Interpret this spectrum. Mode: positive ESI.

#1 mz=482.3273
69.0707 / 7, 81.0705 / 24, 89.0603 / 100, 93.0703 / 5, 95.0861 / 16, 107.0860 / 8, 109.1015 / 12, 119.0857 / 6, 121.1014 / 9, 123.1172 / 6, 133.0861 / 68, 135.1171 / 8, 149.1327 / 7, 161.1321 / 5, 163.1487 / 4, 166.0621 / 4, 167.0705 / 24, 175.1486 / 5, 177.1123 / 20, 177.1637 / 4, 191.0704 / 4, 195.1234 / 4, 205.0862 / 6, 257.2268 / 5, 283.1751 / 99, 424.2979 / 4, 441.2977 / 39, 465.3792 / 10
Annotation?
By mass alone: 149.1327 C11H17+, 135.1171 C10H15+, 133.0861 C6H13O3+, 123.1172 C9H15+, 121.1014 C9H13+, 119.0857 C9H11+, 109.1015 C8H13+, 107.0860 C8H11+, 95.0861 C7H11+, 89.0603 C4H9O2+, 81.0705 C6H9+. It comes off at 43.3 min.

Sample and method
Species: Piper nigrum
MS platform: Q Exactive
Material: leaf
Dataset: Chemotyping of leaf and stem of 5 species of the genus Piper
